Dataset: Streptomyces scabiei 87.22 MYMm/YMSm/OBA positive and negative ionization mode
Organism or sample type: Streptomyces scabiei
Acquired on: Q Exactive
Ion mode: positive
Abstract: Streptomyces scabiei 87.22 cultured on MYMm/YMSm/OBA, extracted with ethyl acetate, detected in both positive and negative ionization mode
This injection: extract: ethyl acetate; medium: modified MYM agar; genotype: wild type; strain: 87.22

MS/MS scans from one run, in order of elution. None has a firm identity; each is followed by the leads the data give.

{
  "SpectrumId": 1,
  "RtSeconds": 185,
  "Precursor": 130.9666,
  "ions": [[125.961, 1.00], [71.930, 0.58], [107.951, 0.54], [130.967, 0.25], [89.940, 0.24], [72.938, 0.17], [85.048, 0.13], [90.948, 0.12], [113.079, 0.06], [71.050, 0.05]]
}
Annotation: Reads as inorganic or metal-containing ion.

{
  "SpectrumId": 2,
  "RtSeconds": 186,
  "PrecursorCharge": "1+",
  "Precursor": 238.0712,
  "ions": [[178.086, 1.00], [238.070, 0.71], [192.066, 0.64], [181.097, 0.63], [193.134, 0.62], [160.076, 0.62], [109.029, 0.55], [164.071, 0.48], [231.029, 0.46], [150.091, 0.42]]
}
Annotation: C11H12NO5+; most likely C11H11NO5 as [M+H]+. No structure assigned. Class: Carboxylic acids and derivatives. This scan alone may not settle the call.
Peaks: 238.070: precursor; 192.066: C10H10NO3+ (CH2O2 lost); 164.071: C9H10NO2+ (C2H2O3 lost); 160.076: C10H10NO+ (CH2O4 lost); 150.091: C9H12NO+ (C2O4 lost); 109.029: C6H5O2+ (C5H7NO3 lost)
Structure candidates for C11H11NO5 [M+H]+, most likely first: O=C(CN1C(=O)CCC1C(=O)O)c1ccco1 (0.35); not listed (0.65)

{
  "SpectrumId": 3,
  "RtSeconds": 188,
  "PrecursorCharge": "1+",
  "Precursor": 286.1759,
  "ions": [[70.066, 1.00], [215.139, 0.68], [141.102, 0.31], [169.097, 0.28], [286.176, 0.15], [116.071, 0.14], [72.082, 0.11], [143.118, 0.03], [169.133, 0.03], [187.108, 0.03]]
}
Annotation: [M+H]+ of C13H23N3O4; a weak lead is Ala-Pro-Val, CC(N)C(=O)N1CCCC1C(=O)NC(C(=O)O)C(C)C or something close to it.
Peaks: 286.176: precursor; 215.139: C10H19N2O3+ (C3H5NO lost); 169.097: C8H13N2O2+ (C5H11NO2 lost); 141.102: C7H13N2O+ (C6H11NO3 lost); 116.071: C5H10NO2+ (C8H14N2O2 lost); 72.082: C4H10N+; 70.066: C4H8N+
Structure candidates for C13H23N3O4 [M+H]+, most likely first: Ala-Pro-Val, CC(N)C(=O)N1CCCC1C(=O)NC(C(=O)O)C(C)C (0.66); not listed (0.34)

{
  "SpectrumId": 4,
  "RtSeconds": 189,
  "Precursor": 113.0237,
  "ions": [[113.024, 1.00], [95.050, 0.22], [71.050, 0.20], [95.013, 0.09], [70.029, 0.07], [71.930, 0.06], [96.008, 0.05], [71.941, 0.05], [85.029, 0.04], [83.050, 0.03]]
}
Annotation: Best ion formula, uncertain: C5H5O3+.

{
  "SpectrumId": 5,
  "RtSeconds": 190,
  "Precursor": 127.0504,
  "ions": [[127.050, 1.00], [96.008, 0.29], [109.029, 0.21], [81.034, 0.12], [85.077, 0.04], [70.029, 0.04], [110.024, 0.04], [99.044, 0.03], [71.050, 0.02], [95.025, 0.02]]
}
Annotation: C5H7N2O2+; most likely C5H6N2O2 as [M+H]+. No structure assigned.

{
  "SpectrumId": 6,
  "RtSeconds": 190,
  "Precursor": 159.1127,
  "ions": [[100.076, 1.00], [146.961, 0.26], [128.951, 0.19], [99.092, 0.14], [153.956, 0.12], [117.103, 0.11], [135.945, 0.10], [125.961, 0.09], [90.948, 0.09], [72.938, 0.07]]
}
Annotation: C7H15N2O2+; most likely C7H14N2O2 as [M+H]+. No structure assigned. This scan alone may not settle the call.
Peaks: 117.103: C5H13N2O+ (C2H2O lost); 100.076: C5H10NO+ (C2H5NO lost); 99.092: C5H11N2+ (C2H4O2 lost)

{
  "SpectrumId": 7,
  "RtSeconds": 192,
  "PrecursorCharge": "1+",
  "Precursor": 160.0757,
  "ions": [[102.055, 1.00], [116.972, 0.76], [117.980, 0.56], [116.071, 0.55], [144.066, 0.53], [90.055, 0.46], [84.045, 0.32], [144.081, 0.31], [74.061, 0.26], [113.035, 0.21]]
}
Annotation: Ion formula C10H10NO+; adduct and structure open. This scan alone may not settle the call. Much of the strong signal is not assigned to this ion.

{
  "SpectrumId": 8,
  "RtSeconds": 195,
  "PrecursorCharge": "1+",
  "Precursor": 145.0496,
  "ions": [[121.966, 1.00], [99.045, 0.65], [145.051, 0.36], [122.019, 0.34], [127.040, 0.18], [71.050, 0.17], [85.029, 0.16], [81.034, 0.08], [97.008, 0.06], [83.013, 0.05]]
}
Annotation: Ion formula C6H9O4+; adduct and structure open. This scan alone may not settle the call.

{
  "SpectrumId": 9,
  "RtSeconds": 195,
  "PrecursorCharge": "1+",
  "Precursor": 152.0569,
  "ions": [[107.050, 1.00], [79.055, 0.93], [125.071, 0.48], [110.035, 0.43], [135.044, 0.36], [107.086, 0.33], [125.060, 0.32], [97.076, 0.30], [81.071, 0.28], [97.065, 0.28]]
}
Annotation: Best ion formula, uncertain: C5H6N5O+. Much of the strong signal is not assigned to this ion.

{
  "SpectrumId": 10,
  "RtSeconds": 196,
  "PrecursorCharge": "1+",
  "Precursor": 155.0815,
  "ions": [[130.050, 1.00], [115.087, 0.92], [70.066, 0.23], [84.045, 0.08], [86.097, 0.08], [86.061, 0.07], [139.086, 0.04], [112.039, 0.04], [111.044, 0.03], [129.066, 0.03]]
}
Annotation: Ion formula C7H11N2O2+; adduct and structure open.
Peaks: 112.039: C5H6NO2+ (C2H5N lost); 86.061: C4H8NO+ (C3H3NO lost); 84.045: C4H6NO+ (C3H5NO lost); 70.066: C4H8N+ (C3H3NO2 lost)

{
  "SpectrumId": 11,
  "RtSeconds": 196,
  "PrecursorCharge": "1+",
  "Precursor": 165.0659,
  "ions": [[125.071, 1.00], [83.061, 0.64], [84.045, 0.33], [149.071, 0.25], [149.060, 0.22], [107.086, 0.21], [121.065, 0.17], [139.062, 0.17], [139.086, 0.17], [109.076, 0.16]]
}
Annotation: Best ion formula, uncertain: C8H9N2O2+.
Peaks: 109.076: C6H9N2+ (C2O2 lost); 84.045: C4H6NO+ (C4H3NO lost); 83.061: C4H7N2+ (C4H2O2 lost)

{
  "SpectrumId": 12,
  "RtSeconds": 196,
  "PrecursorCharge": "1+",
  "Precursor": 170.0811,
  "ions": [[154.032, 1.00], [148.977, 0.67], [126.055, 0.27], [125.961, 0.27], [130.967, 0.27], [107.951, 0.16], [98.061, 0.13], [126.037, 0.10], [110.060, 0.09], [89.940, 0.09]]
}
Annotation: Best ion formula, uncertain: C8H12NO3+. Much of the strong signal is not assigned to this ion.

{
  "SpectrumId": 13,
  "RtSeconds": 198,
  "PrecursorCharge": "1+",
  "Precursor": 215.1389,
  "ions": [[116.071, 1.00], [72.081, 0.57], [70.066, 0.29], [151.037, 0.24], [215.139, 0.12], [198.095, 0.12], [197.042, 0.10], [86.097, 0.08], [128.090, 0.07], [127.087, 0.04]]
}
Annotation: [M+H]+ of C10H18N2O3; a weak lead is Valylproline, CC(C)C(N)C(=O)N1CCCC1C(=O)O or something close to it. Class: Carboxylic acids and derivatives.
Peaks: 215.139: precursor; 116.071: C5H10NO2+ (C5H9NO lost); 86.097: C5H12N+ (C5H7NO3 lost); 72.081: C4H10N+ (C6H9NO3 lost); 70.066: C4H8N+ (C6H11NO3 lost)
Structure candidates for C10H18N2O3 [M+H]+, most likely first: Valylproline, CC(C)C(N)C(=O)N1CCCC1C(=O)O (0.55); not listed (0.45)

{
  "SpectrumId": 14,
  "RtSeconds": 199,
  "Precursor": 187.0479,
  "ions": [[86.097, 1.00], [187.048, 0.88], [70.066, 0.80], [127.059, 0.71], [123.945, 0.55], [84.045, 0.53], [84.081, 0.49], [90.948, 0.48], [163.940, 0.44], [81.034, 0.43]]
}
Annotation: Best ion formula, uncertain: C8H8N2NaO2+. Another ion of the same compound would help confirm this. Much of the strong signal is not assigned to this ion.

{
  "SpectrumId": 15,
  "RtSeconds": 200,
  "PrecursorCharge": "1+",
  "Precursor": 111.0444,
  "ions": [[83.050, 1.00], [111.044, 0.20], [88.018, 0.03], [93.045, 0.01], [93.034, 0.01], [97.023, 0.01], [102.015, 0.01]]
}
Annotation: C6H7O2+; most likely C6H6O2 as [M+H]+. No structure assigned.
Peaks: 111.044: precursor; 83.050: C5H7O+ (CO lost)
Structure candidates for C6H6O2 [M+H]+, most likely first: 5-Methylfurfural, Cc1ccc(C=O)o1 (0.15); 2-Furanacetaldehyde, O=CCc1ccco1 (0.06); Hydroquinone, Oc1ccc(O)cc1 (0.05); Resorcinol, Oc1cccc(O)c1 (0.03); 4-methylfuran-2-carbaldehyde, Cc1coc(C=O)c1 (0.03); not listed (0.68)

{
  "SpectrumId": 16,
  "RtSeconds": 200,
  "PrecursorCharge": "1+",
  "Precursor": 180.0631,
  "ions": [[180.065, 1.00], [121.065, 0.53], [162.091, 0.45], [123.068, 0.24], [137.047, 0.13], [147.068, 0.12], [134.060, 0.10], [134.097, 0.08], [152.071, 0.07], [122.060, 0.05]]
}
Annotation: Ion formula C7H11NNaO3+; adduct and structure open. Another ion of the same compound would help confirm this.

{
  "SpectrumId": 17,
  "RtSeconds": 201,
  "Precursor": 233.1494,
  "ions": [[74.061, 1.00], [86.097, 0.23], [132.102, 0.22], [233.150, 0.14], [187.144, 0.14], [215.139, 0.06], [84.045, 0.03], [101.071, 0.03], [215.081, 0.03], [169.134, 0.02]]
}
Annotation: C10H21N2O4+; most likely C10H20N2O4 as [M+H]+. No structure assigned. Class: Carboxylic acids and derivatives.
Peaks: 233.150: precursor; 215.139: C10H19N2O3+ (H2O lost); 187.144: C9H19N2O2+ (CH2O2 lost); 132.102: C6H14NO2+ (C4H7NO2 lost); 86.097: C5H12N+ (C5H9NO4 lost); 74.061: C3H8NO+ (C7H13NO3 lost)
Structure candidates for C10H20N2O4 [M+H]+, most likely first: Threonylleucine, CC(C)CC(NC(=O)C(N)C(C)O)C(=O)O (0.30); Thr-Ile, CCC(C)C(NC(=O)C(N)C(C)O)C(=O)O (0.10); not listed (0.60)

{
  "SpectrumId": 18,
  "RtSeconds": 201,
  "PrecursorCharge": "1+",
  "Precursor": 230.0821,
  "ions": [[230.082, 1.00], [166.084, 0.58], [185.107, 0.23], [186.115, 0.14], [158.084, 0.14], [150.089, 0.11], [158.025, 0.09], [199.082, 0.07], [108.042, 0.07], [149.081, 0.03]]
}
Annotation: No confident formula. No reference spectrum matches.

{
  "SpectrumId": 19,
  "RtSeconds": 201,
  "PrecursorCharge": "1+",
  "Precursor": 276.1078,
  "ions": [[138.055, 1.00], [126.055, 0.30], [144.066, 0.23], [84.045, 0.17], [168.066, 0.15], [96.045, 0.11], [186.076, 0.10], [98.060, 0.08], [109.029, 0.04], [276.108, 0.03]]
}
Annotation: [M+H-H2O]+ of C11H19NO8; probably N-Acetylmuramic Acid, CC(=O)NC1C(O)OC(CO)C(O)C1OC(C)C(=O)O or a near isomer. Class: Organooxygen compounds.
Peaks: 276.108: precursor; 186.076: C8H12NO4+ (C3H6O3 lost); 168.066: C8H10NO3+ (C3H8O4 lost); 144.066: C6H10NO3+ (C5H8O4 lost); 138.055: C7H8NO2+ (C4H10O5 lost); 126.055: C6H8NO2+ (C5H10O5 lost); 109.029: C6H5O2+ (C5H13NO5 lost); 98.060: C5H8NO+ (C6H10O6 lost); 96.045: C5H6NO+ (C6H12O6 lost); 84.045: C4H6NO+ (C7H12O6 lost)
Structure candidates, most likely first: N-Acetylmuramic Acid, CC(=O)NC1C(O)OC(CO)C(O)C1OC(C)C(=O)O as [M+H-H2O]+ (0.40); CC(O)=NC1C2OCC(O2)C(O)C1OC(C)C(=O)O as [M+H]+ (0.13); not listed (0.47)

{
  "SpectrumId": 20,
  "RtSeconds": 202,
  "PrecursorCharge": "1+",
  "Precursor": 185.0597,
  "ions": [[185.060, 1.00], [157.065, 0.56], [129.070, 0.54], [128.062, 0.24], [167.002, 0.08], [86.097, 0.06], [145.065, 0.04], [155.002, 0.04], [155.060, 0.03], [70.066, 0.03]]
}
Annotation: Losses from the precursor: CO to 157.065. Fragments with one fitting formula: 145.065 C10H9O+, 129.070 C10H9+. No confident formula. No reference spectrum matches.

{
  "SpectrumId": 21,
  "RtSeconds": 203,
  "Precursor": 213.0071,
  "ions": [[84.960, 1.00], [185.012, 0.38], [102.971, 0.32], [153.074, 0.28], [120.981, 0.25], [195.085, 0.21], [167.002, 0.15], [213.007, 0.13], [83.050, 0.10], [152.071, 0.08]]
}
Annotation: Likely calcium adduct ion: CaC7H9O5+.

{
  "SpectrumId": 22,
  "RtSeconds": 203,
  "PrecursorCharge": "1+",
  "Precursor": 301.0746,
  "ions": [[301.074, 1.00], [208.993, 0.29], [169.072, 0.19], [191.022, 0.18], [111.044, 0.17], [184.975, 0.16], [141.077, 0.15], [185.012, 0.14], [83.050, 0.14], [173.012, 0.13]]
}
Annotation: Fragments with one fitting formula: 169.072 C6H9N4O2+, 141.077 C5H9N4O+, 111.044 C6H7O2+, 83.050 C5H7O+. No confident formula. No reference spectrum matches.

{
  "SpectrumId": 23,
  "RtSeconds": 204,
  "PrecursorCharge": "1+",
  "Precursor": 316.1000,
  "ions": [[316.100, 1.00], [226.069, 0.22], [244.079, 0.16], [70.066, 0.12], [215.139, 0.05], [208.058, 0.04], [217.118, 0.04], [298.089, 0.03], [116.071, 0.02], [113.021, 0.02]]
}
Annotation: [M+Na]+ of C11H19NO8, probably N-Acetylmuramic Acid, CC(=O)NC1C(O)OC(CO)C(O)C1OC(C)C(=O)O. Class: Organooxygen compounds.
Peaks: 316.100: precursor; 298.089: C11H17NNaO7+ (H2O lost); 244.079: C8H15NNaO6+ (C3H4O2 lost); 226.069: C8H13NNaO5+ (C3H6O3 lost); 208.058: C8H11NNaO4+ (C3H8O4 lost); 116.071: C5H10NO2+; 113.021: C3H6NaO3+; 70.066: C4H8N+
Structure candidates for C11H19NO8 [M+Na]+, most likely first: N-Acetylmuramic Acid, CC(=O)NC1C(O)OC(CO)C(O)C1OC(C)C(=O)O (0.89); not listed (0.11)

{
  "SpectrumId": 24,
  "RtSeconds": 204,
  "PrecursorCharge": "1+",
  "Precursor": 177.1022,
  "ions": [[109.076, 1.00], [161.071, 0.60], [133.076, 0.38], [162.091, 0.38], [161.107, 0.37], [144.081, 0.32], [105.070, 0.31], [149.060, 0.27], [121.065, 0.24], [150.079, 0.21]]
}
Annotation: Best ion formula, uncertain: C10H13N2O+.
Peaks: 161.071: C9H9N2O+ (CH4 lost); 150.079: C8H10N2O+•; 133.076: C8H9N2+ (C2H4O lost); 121.065: C8H9O+ (C2H4N2 lost); 109.076: C6H9N2+ (C4H4O lost); 105.070: C8H9+ (C2H4N2O lost)

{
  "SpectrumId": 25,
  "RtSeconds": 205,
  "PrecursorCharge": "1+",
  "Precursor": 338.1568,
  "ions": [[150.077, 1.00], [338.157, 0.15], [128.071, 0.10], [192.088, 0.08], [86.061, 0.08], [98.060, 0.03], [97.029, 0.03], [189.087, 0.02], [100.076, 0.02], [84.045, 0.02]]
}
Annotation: C13H20N7O4+; most likely C13H19N7O4 as [M+H]+. No structure assigned. Class: Purine nucleosides.
Peaks: 338.157: precursor; 192.088: C8H10N5O+ (C5H10N2O3 lost); 150.077: C6H8N5+ (C7H12N2O4 lost); 128.071: C6H10NO2+; 86.061: C4H8NO+

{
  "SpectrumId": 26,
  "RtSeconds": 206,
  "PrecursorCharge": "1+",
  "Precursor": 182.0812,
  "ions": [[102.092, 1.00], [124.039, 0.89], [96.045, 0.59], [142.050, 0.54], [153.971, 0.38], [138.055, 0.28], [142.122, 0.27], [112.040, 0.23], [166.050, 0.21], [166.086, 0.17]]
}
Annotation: Ion formula C9H12NO3+; adduct and structure open.
Peaks: 166.050: C8H8NO3+ (CH4 lost); 142.050: C6H8NO3+ (C3H4 lost); 138.055: C7H8NO2+ (C2H4O lost); 124.039: C6H6NO2+ (C3H6O lost); 112.040: C5H6NO2+ (C4H6O lost); 96.045: C5H6NO+ (C4H6O2 lost)

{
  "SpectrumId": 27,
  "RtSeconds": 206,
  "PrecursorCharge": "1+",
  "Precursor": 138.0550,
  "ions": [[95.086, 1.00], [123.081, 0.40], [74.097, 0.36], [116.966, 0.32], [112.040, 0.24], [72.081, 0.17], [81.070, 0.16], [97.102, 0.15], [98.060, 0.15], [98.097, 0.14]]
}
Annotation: Best ion formula, uncertain: C7H8NO2+. Much of the strong signal is not assigned to this ion.

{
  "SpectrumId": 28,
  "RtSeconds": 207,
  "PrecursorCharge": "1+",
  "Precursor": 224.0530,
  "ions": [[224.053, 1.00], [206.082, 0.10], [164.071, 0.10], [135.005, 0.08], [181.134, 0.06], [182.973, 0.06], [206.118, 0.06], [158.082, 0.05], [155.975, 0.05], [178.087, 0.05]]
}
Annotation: Ion formula C8H11NNaO5+; adduct and structure open. Another ion of the same compound would help confirm this.

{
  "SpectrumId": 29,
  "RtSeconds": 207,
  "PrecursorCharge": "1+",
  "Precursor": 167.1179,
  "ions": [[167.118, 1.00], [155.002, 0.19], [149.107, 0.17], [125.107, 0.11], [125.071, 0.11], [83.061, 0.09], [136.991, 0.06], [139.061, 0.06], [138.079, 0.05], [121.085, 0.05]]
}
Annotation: C9H15N2O+; most likely C9H14N2O as [M+H]+. No structure assigned.
Peaks: 167.118: precursor; 149.107: C9H13N2+ (H2O lost); 138.079: C7H10N2O+•; 125.107: C7H13N2+ (C2H2O lost); 125.071: C6H9N2O+ (C3H6 lost); 83.061: C4H7N2+ (C5H8O lost)

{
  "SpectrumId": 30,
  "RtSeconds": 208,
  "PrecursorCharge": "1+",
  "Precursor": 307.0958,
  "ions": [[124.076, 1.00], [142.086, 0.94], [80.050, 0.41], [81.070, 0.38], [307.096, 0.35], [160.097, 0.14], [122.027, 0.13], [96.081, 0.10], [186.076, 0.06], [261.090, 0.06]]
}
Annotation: C11H19N2O6S+; most likely C11H18N2O6S as [M+H]+. No structure assigned. Class: Carboxylic acids and derivatives.
Peaks: 307.096: precursor; 261.090: C10H17N2O4S+ (CH2O2 lost); 186.076: C8H12NO4+ (C3H7NO2S lost); 160.097: C7H14NO3+ (C4H5NO3S lost); 142.086: C7H12NO2+ (C4H7NO4S lost); 124.076: C7H10NO+ (C4H9NO5S lost); 122.027: C3H8NO2S+ (C8H11NO4 lost); 96.081: C6H10N+; 81.070: C6H9+; 80.050: C5H6N+

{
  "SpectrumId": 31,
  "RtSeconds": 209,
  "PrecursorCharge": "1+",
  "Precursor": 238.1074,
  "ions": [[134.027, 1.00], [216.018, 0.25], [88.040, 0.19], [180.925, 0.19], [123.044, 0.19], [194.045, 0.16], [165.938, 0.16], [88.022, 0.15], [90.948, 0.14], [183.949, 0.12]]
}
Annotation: Best ion formula, uncertain: C12H16NO4+. This spectrum alone may not be enough to confirm it. Much of the strong signal is not assigned to this ion.

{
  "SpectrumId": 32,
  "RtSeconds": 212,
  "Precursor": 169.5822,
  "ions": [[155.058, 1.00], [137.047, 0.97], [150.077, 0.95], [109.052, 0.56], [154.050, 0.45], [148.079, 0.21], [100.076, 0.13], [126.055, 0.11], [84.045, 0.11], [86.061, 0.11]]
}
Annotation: No confident formula. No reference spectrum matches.

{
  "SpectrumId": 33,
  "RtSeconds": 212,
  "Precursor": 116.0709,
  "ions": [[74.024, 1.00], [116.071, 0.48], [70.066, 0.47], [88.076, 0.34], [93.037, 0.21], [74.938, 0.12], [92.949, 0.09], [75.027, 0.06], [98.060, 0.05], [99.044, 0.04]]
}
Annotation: C5H10NO2+; most likely C5H9NO2 as [M+H]+. No structure assigned. Class: Carboxylic acids and derivatives.
Peaks: 116.071: precursor; 98.060: C5H8NO+ (H2O lost); 88.076: C4H10NO+ (CO lost); 74.024: C2H4NO2+ (C3H6 lost); 70.066: C4H8N+ (CH2O2 lost)

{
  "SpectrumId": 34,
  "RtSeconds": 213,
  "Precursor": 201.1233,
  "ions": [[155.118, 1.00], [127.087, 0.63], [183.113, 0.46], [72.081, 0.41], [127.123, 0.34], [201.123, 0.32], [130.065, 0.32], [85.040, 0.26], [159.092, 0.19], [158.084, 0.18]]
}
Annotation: [M+H]+ of C9H16N2O3; a weak lead is 3-[(1R)-1-hydroxyethyl]-6-propan-2-ylpiperazine-2,5-dione, CC(C)C1NC(=O)C(C(C)O)NC1=O or something close to it.
Peaks: 201.123: precursor; 183.113: C9H15N2O2+ (H2O lost); 155.118: C8H15N2O+ (CH2O2 lost); 130.065: C9H8N+ (H9NO3 lost); 127.123: C7H15N2+ (C2H2O3 lost); 127.087: C6H11N2O+ (C3H6O2 lost); 85.040: C3H5N2O+ (C6H12O2 lost); 72.081: C4H10N+ (C5H7NO3 lost)
Structure candidates for C9H16N2O3 [M+H]+, most likely first: 3-[(1R)-1-hydroxyethyl]-6-propan-2-ylpiperazine-2,5-dione, CC(C)C1NC(=O)C(C(C)O)NC1=O (0.41); not listed (0.59)
